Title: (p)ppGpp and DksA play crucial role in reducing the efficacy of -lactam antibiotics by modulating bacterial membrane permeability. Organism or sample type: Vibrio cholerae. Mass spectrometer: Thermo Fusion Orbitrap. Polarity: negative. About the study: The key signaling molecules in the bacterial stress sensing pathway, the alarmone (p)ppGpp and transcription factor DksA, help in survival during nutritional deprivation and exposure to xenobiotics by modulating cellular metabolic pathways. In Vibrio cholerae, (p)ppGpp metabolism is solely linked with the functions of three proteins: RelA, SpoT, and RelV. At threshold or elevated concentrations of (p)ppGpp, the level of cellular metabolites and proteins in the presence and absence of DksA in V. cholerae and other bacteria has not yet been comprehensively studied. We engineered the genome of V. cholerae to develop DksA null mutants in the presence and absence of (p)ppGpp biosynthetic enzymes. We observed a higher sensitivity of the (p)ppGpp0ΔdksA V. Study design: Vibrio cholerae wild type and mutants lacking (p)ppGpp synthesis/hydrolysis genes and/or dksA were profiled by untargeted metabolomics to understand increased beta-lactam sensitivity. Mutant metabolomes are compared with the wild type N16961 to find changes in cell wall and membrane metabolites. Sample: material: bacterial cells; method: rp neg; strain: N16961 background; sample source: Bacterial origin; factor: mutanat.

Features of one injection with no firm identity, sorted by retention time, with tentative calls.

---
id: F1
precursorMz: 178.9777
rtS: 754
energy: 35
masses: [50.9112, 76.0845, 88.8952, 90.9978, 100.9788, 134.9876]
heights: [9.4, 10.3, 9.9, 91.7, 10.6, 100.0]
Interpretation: Reads as inorganic or metal-containing ion. (p = 0.65)

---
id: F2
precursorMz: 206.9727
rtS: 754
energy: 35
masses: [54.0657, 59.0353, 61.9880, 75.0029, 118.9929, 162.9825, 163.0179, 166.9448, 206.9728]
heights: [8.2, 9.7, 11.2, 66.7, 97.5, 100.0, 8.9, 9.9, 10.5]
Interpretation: Reads as inorganic or metal-containing ion. A better scan would help confirm this. (p = 0.78)

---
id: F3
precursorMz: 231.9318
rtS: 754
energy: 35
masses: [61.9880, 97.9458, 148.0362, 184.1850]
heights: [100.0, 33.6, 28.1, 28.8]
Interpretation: Reads as inorganic or metal-containing ion. A better scan would help confirm this. (p = 0.78)

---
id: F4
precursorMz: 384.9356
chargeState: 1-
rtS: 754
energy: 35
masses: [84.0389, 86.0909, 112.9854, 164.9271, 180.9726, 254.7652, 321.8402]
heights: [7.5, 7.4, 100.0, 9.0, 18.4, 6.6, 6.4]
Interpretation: Reads as inorganic or metal-containing ion. (p = 0.65)

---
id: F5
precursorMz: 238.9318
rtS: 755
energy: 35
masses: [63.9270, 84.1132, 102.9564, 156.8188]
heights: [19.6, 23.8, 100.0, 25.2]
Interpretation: Reads as inorganic or metal-containing ion. (p = 0.65)

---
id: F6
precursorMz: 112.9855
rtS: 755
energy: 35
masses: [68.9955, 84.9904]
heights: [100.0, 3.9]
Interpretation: [M-H]- of C2HF3O2; best candidate, uncertain: Trifluoroacetic acid, O=C(O)C(F)(F)F. (p = 0.60).
Fragment ions: 68.9955: CF3-
Candidates for C2HF3O2 [M-H]-, with the chance of each: 60% Trifluoroacetic acid, O=C(O)C(F)(F)F | 40% none of these

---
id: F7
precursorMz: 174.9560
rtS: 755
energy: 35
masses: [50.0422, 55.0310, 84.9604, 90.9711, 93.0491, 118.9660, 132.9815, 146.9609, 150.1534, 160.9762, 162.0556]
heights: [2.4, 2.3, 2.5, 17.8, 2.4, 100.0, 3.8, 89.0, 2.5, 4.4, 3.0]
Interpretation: Probably not a sample metabolite as such: calcium adduct ion, CaC3H3O6-. (p = 0.89)

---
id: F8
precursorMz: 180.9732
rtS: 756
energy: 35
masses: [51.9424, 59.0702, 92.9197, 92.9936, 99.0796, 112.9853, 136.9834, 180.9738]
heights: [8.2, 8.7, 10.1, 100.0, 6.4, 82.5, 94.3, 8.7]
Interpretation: Reads as inorganic or metal-containing ion. (p = 0.80)

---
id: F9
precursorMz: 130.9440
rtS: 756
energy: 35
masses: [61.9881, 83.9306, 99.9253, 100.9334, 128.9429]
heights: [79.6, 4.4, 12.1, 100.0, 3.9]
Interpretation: Reads as inorganic or metal-containing ion. (p = 0.80) The spectrum may be mixed.

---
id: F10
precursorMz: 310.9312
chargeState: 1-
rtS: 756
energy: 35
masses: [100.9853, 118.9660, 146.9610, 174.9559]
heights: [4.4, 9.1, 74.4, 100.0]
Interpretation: Reads as inorganic or metal-containing ion. (p = 0.80)

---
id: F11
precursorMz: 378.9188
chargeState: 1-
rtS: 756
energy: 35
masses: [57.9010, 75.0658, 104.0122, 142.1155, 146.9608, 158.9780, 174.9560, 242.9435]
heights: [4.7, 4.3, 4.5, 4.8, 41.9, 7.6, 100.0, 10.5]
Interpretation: Reads as inorganic or metal-containing ion. A better scan would help confirm this. (p = 0.78)

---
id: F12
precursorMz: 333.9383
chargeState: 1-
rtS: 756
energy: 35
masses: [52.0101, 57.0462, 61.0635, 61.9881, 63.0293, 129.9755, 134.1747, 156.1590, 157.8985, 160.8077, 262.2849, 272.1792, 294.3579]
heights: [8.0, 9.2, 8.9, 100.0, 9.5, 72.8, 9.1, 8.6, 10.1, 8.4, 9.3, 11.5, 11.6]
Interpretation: Probably not a sample metabolite as such: salt cluster ion, C4NO7F6Na2-. A better scan would help confirm this. (p = 0.95)

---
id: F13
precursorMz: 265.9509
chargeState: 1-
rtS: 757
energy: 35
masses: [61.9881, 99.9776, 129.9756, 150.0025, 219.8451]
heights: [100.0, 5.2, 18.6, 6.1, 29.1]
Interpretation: Probably not a sample metabolite as such: salt cluster ion, C3H3NO9Na3-. (p = 0.97)

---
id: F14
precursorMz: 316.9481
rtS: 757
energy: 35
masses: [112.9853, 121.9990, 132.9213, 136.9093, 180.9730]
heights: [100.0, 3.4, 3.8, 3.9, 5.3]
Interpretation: Reads as inorganic or metal-containing ion. (p = 0.65)

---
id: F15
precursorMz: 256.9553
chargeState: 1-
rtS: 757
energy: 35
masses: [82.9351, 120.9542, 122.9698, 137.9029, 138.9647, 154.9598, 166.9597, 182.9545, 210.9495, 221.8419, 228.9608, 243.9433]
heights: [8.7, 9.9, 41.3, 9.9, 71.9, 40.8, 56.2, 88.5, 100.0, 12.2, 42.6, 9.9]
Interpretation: Reads as inorganic or metal-containing ion. (p = 0.80)

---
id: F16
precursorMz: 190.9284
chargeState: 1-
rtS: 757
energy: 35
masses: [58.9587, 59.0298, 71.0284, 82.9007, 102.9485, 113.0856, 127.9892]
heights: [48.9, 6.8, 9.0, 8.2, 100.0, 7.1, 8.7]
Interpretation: Reads as inorganic or metal-containing ion. (p = 0.65)

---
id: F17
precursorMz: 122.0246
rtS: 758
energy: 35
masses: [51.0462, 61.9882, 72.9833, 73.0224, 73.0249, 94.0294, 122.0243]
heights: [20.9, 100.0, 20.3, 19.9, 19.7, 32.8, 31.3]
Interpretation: Tentative composition C6H4NO2-. A better scan would help confirm this. Some main peaks are unassigned, so the spectrum may be mixed.

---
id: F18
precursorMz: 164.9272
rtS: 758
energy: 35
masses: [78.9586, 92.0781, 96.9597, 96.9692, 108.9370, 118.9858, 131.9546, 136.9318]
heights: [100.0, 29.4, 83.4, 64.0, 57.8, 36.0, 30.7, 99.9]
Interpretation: Reads as inorganic or metal-containing ion. (p = 0.80)

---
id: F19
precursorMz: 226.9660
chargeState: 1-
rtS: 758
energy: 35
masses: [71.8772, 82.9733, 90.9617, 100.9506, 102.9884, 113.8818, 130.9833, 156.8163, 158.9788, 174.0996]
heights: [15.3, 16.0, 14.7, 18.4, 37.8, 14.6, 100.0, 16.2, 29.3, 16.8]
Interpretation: Reads as inorganic or metal-containing ion. (p = 0.80)

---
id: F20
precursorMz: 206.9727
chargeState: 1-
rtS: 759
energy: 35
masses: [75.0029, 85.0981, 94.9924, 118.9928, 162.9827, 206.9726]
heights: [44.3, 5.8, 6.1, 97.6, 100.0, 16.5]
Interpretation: Reads as inorganic or metal-containing ion. A better scan would help confirm this. (p = 0.78)

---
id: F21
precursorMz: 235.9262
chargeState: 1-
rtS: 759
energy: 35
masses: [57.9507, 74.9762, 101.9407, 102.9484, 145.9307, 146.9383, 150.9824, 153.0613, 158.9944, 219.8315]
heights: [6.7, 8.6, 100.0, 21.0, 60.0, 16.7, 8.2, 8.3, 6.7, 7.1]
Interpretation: Reads as inorganic or metal-containing ion. (p = 0.80)

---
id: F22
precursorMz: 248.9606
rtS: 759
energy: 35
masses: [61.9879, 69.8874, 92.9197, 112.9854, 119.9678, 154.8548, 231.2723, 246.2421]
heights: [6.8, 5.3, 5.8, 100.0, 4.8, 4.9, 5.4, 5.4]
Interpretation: Reads as inorganic or metal-containing ion. A better scan would help confirm this. (p = 0.78)
